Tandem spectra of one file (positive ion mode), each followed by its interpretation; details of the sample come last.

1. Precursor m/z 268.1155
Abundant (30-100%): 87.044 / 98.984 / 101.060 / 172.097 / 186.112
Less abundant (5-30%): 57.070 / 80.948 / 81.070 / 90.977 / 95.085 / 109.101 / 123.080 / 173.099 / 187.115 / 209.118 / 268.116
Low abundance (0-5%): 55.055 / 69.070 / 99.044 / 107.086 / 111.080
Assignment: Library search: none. No confident formula. By mass alone: 87.044 C4H7O2+, 57.070 C4H9+. RT = 4.2 min

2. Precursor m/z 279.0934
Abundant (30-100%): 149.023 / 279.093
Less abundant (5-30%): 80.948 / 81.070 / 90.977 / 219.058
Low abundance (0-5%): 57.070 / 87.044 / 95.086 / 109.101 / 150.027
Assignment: The ion is C18H16OP+. RT = 4.3 min

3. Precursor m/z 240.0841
Abundant (30-100%): 87.044 [C4H7O2+ loss of C5H8NNaO3] / 158.081 [C7H12NO3+ loss of C2H3NaO2] / 172.097 [C8H14NO3+ loss of CHNaO2]
Less abundant (5-30%): 173.100 / 240.084 [C9H15NNaO5+ precursor]
Low abundance (0-5%): 73.029 [C3H5O2+ loss of C6H10NNaO3]
Assignment: Ion C9H15NNaO5+, likely [M+Na]+ of C9H15NO5; structure open. This ion alone may not settle the call. RT = 4.3 min

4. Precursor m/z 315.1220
Abundant (30-100%): 149.060 [C9H9O2+ (piece *CCOC(=O)c1ccccc1)]
Less abundant (5-30%): 105.033 [C7H5O+ benzoyl] / 150.063
Assignment: Likely Diethylene glycol dibenzoate, O=C(OCCOCCOC(=O)c1ccccc1)c1ccccc1 (C18H18O5, [M+H]+). RT = 4.3 min.
Candidates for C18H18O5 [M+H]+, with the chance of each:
Diethylene glycol dibenzoate, O=C(OCCOCCOC(=O)c1ccccc1)c1ccccc1: 0.84
something else: 0.16

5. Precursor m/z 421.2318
Abundant (30-100%): 146.982 [C2H5NaO4P+] / 421.231 [C18H39NaO7P+ precursor]
Less abundant (5-30%): 80.948 / 90.977 / 158.964 / 203.045 / 216.923 / 221.056 / 226.951 / 321.143 [C12H27NaO6P+ loss of C6H12O] / 341.266 [C18H38NaO4+ loss of HPO3]
Low abundance (0-5%): 82.945 / 141.089 [C6H14NaO2+] / 148.982 / 322.147 / 342.272
Assignment: Likely Tri(butoxyethyl)phosphate, CCCCOCCOP(=O)(OCCOCCCC)OCCOCCCC (C18H39O7P, [M+Na]+). Likely class: Organic phosphoric acids and derivatives. RT = 4.3 min.
Candidates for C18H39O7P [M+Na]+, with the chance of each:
Tri(butoxyethyl)phosphate, CCCCOCCOP(=O)(OCCOCCCC)OCCOCCCC: 0.86
something else: 0.14

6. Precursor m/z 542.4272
Abundant (30-100%): 89.060 [C4H9O2+] / 133.086 [C6H13O3+]
Less abundant (5-30%): 57.070 [C4H9+] / 64.978 / 71.086 [C5H11+] / 85.101 [C6H13+] / 90.063 / 177.112 [C8H17O4+] / 200.952 / 233.190 [C16H25O+]
Low abundance (0-5%): 447.345
Assignment: Tentatively CCCCCCCCCCCOCCOCCOCCOCCOCCOCCOCCOCCO or a related isomer (C27H56O9, [M+NH4]+). Likely class: Organooxygen compounds. RT = 4.4 min.
Candidates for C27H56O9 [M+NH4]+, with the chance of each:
CCCCCCCCCCCOCCOCCOCCOCCOCCOCCOCCOCCO: 0.58
something else: 0.42

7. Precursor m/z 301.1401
Abundant (30-100%): 301.141 [C16H22NaO4+ precursor]
Less abundant (5-30%): 55.018 [C3H3O+] / 113.060 [C6H9O2+ loss of C10H13NaO2]
Low abundance (0-5%): 57.070 [C4H9+] / 80.948 / 89.060 / 90.976 / 95.049 [C6H7O+] / 95.086 [C7H11+] / 102.954 / 165.979 / 221.158 / 245.079 [C12H14NaO4+ loss of C4H8] / 265.215
Assignment: Ion formula probably C16H22NaO4+. RT = 4.3 min.
Candidates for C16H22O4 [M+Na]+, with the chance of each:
Diisobutyl phthalate, CC(C)COC(=O)c1ccccc1C(=O)OCC(C)C: 0.18
something else: 0.82

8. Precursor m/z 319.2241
Abundant (30-100%): 113.060 [C6H9O2+] / 319.224 [C20H31O3+ precursor]
Less abundant (5-30%): 55.018 [C3H3O+] / 80.948 / 87.044 [C4H7O2+] / 90.976 / 114.063
Low abundance (0-5%): 76.096
Assignment: Ion formula probably C20H31O3+. This scan alone may not settle the call. RT = 4.3 min

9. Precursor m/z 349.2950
Abundant (30-100%): 89.060 / 133.086 / 195.123 [C8H19O5+ loss of C11H22] / 227.200
Less abundant (5-30%): 57.070 [C4H9+] / 71.086 [C5H11+] / 82.945 / 85.101 [C6H13+] / 90.977 / 151.097 [C6H15O4+ loss of C13H26O] / 258.062 / 303.230 / 334.704 / 345.364
Assignment: Tentatively 2-[2-[2-(2-undecoxyethoxy)ethoxy]ethoxy]ethanol, CCCCCCCCCCCOCCOCCOCCOCCO or a related isomer (C19H40O5, [M+H]+). Likely class: Organooxygen compounds. RT = 4.4 min.
Candidates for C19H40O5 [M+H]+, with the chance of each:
2-[2-[2-(2-undecoxyethoxy)ethoxy]ethoxy]ethanol, CCCCCCCCCCCOCCOCCOCCOCCO: 0.70
something else: 0.30

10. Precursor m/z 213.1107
Abundant (30-100%): 88.076 / 149.940 / 213.113 [C11H17O4+ precursor]
Less abundant (5-30%): 69.070 [C5H9+ loss of C6H8O4] / 81.070 [C6H9+ loss of C5H8O4] / 83.086 [C6H11+ loss of C5H6O4] / 95.085 [C7H11+ loss of C4H6O4] / 97.101 [C7H13+ loss of C4H4O4] / 107.086 [C8H11+ loss of C3H6O4] / 109.065 [C7H9O+ loss of C4H8O3] / 125.060 [C7H9O2+ loss of C4H8O2] / 130.087 / 131.930 / 135.081 [C9H11O+ loss of C2H6O3] / 149.060 [C9H9O2+ loss of C2H8O2] / 150.063 / 151.039 [C8H7O3+ loss of C3H10O] / 153.091 [C9H13O2+ loss of C2H4O2] / 163.039 / 167.070 [C9H11O3+ loss of C2H6O] / 169.086 [C9H13O3+ loss of C2H4O] / 195.102 [C11H15O3+ loss of H2O]
Assignment: Ion formula probably C11H17O4+. This scan alone may not settle the call. RT = 4.4 min

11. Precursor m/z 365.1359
Abundant (30-100%): 89.060 / 133.086 / 195.123 / 365.136 [C20H22NaO5+ precursor]
Less abundant (5-30%): 57.070 [C4H9+] / 71.086 [C5H11+] / 85.101 [C6H13+] / 90.976 / 107.070 [C4H11O3+] / 151.097 [C6H15O4+] / 177.112 / 349.295
Assignment: Ion C20H22NaO5+, likely [M+Na]+ of C20H22O5; structure open. This scan alone may not settle the call. RT = 4.4 min

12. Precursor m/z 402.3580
Abundant (30-100%): 283.263 [C18H35O2+ loss of C5H13NO2]
Less abundant (5-30%): 284.266 / 402.358 [C23H48NO4+ precursor]
Assignment: Tentatively 2-hexadecanoyloxyethyl-bis(2-hydroxyethyl)-methylazanium, CCCCCCCCCCCCCCCC(=O)OCC[N+](C)(CCO)CCO or a related isomer (C23H48NO4, [M]+). RT = 4.3 min.
Candidates, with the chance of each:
2-hexadecanoyloxyethyl-bis(2-hydroxyethyl)-methylazanium, CCCCCCCCCCCCCCCC(=O)OCC[N+](C)(CCO)CCO as [M]+: 0.70
2-[2-[2-(methylamino)ethoxy]ethoxy]ethyl hexadecanoate, CCCCCCCCCCCCCCCC(=O)OCCOCCOCCNC as [M+H]+: 0.05
something else: 0.25

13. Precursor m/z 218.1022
Abundant (30-100%): 73.029 [C3H5O2+ loss of C6H11NO3] / 80.948 / 82.945 / 87.044 [C4H7O2+ loss of C5H9NO3] / 90.977 / 158.081 [C7H12NO3+ loss of C2H4O2]
Less abundant (5-30%): 57.070 [C4H9+ loss of C5H7NO5] / 86.060 [C4H8NO+ loss of C5H8O4] / 159.085 / 172.097 [C8H14NO3+ loss of CH2O2]
Assignment: Ion C9H16NO5+, likely [M+H]+ of C9H15NO5; structure open. This scan alone may not settle the call. RT = 4.4 min.
Candidates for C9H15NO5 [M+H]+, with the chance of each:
2-[2-acetyloxyethyl(formyl)amino]ethyl acetate, CC(=O)OCCN(C=O)CCOC(C)=O: 0.12
something else: 0.88

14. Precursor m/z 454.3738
Abundant (30-100%): 89.060 [C4H9O2+] / 133.086 [C6H13O3+]
Less abundant (5-30%): 57.070 [C4H9+] / 71.086 [C5H11+] / 85.101 [C6H13+] / 140.068 / 177.112 [C8H17O4+] / 283.172 [C12H27O7+ loss of C11H25N] / 437.349 [C23H49O7+ loss of NH3]
Low abundance (0-5%): 73.065 [C4H9O+] / 130.123
Assignment: Tentatively CCCCCCCCCCCOCCOCCOCCOCCOCCOCCO or a related isomer (C23H48O7, [M+NH4]+). Likely class: Organooxygen compounds. RT = 4.4 min.
Candidates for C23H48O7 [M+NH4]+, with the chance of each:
CCCCCCCCCCCOCCOCCOCCOCCOCCOCCO: 0.67
something else: 0.33

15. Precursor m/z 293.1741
Abundant (30-100%): 237.112 [C13H17O4+ loss of C4H8] / 293.174 [C17H25O4+ precursor]
Less abundant (5-30%): 57.070 [C4H9+] / 111.044 [C6H7O2+ loss of C11H18O2] / 153.055 [C8H9O3+ loss of C9H16O] / 181.049 [C9H9O4+ loss of C8H16] / 191.107 [C12H15O2+ loss of C5H10O2] / 209.117 [C12H17O3+ loss of C5H8O] / 219.102 [C13H15O3+ loss of C4H10O] / 238.115 / 251.128 [C14H19O4+ loss of C3H6]
Low abundance (0-5%): 90.977 / 107.085 [C8H11+ loss of C9H14O4] / 149.096 [C10H13O+ loss of C7H12O3] / 149.132 [C11H17+ loss of C6H8O4] / 159.081 [C11H11O+ loss of C6H14O3] / 163.039 [C9H7O3+ loss of C8H18O] / 163.112 [C11H15O+ loss of C6H10O3] / 173.096 [C12H13O+ loss of C5H12O3] / 195.102 [C11H15O3+ loss of C6H10O] / 210.121
Assignment: Ion formula probably C17H25O4+. RT = 4.2 min

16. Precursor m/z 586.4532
Abundant (30-100%): 89.060 [C4H9O2+] / 133.086 [C6H13O3+]
Less abundant (5-30%): 57.070 [C4H9+] / 71.086 [C5H11+] / 85.101 [C6H13+] / 87.044 [C4H7O2+] / 177.112 [C8H17O4+]
Low abundance (0-5%): 374.701
Assignment: Tentatively CCCCCCCCCCCOCCOCCOCCOCCOCCOCCOCCOCCOCCO or a related isomer (C29H60O10, [M+NH4]+). Likely class: Organooxygen compounds. RT = 4.3 min.
Candidates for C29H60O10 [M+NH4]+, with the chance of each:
CCCCCCCCCCCOCCOCCOCCOCCOCCOCCOCCOCCOCCO: 0.53
something else: 0.47

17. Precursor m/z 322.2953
Abundant (30-100%): 89.060 / 151.096 [C6H15O4+ loss of C11H25N]
Less abundant (5-30%): 57.070 [C4H9+] / 71.049 [C4H7O+] / 71.086 [C5H11+] / 85.101 [C6H13+] / 95.085 [C7H11+] / 109.101 [C8H13+] / 128.953 / 133.086 / 153.091 / 305.244
Low abundance (0-5%): 78.902 / 259.268
Assignment: Likely 2-[2-(2-undecoxyethoxy)ethoxy]ethanol, CCCCCCCCCCCOCCOCCOCCO or a close isomer (C17H36O4, [M+NH4]+). Likely class: Organooxygen compounds. RT = 4.4 min.
Candidates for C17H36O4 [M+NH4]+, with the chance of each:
2-[2-(2-undecoxyethoxy)ethoxy]ethanol, CCCCCCCCCCCOCCOCCOCCO: 0.71
something else: 0.29

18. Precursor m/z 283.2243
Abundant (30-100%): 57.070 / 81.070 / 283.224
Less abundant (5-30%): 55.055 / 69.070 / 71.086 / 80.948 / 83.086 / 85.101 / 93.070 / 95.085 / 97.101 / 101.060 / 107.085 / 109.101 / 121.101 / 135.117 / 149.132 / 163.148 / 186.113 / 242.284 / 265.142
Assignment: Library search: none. No confident formula. By mass alone: 97.101 C7H13+, 85.101 C6H13+, 83.086 C6H11+, 71.086 C5H11+, 69.070 C5H9+, 57.070 C4H9+, 55.055 C4H7+. RT = 4.4 min

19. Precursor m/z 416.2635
Abundant (30-100%): 55.055 [C4H7+] / 83.086 [C6H11+]
Less abundant (5-30%): 73.029 [C3H5O2+] / 90.977 / 101.096 [C6H13O+] / 119.086 [C9H11+] / 155.106 [C9H15O2+] / 173.117 [C9H17O3+] / 227.129 [C12H19O4+ loss of C9H19NO3] / 245.140 [C12H21O5+ loss of C9H17NO2]
Low abundance (0-5%): 84.089 / 325.209
Assignment: Ion C21H38NO7+, likely [M+NH4]+ of C21H34O7; structure open. RT = 4.3 min

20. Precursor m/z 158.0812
Abundant (30-100%): 73.029 [C3H5O2+ loss of C4H7NO] / 87.044 [C4H7O2+ loss of C3H5NO] / 90.977 / 158.081 [C7H12NO3+ precursor]
Less abundant (5-30%): 55.935 / 57.070 [C4H9+ loss of C3H3NO3] / 86.060 [C4H8NO+ loss of C3H4O2] / 97.065 [C6H9O+ loss of CH3NO2] / 102.091 [C5H12NO+ loss of C2O2] / 112.076 [C6H10NO+ loss of CH2O2] / 128.951
Low abundance (0-5%): 115.964 / 146.961
Assignment: Ion formula probably C7H12NO3+. RT = 4.3 min

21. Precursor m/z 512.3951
Abundant (30-100%): 123.117 [C9H15+] / 255.232 [C16H31O2+] / 312.289 [C19H38NO2+] / 512.394 [C29H54NO6+ precursor]
Less abundant (5-30%): 81.070 [C6H9+] / 90.976 / 102.091 [C5H12NO+] / 256.235 / 313.292
Low abundance (0-5%): 95.085 [C7H11+]
Assignment: Ion C29H54NO6+, likely [M+H]+ of C29H53NO6; structure open. RT = 4.2 min.
Candidates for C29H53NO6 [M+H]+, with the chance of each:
CCCCCCCCCCCCCC(=O)OCCN1C(C)(C)CC(OC(=O)CCC(=O)O)CC1(C)C (in silico): 0.17
something else: 0.83

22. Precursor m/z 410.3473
Abundant (30-100%): 89.060 / 133.086
Less abundant (5-30%): 57.070 [C4H9+] / 71.086 [C5H11+] / 80.948 / 85.101 [C6H13+] / 90.977 / 177.113 / 239.149 [C10H23O6+ loss of C11H25N] / 393.321 [C21H45O6+ loss of NH3]
Low abundance (0-5%): 216.923 / 240.153 / 394.325
Assignment: Tentatively 2-[2-[2-[2-(2-undecoxyethoxy)ethoxy]ethoxy]ethoxy]ethanol, CCCCCCCCCCCOCCOCCOCCOCCOCCO or a related isomer (C21H44O6, [M+NH4]+). Likely class: Organooxygen compounds. RT = 4.4 min.
Candidates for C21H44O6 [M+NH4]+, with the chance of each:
2-[2-[2-[2-(2-undecoxyethoxy)ethoxy]ethoxy]ethoxy]ethanol, CCCCCCCCCCCOCCOCCOCCOCCOCCO: 0.57
CC(C)CCCCCCCCOCCOCCOCCOCCOCCO: 0.06
CCCCCCCC(C)CCOCCOCCOCCOCCOCCO: 0.05
CCC(C)CCCCCCCOCCOCCOCCOCCOCCO: 0.05
something else: 0.27

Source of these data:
Instrument: Q Exactive
Sample: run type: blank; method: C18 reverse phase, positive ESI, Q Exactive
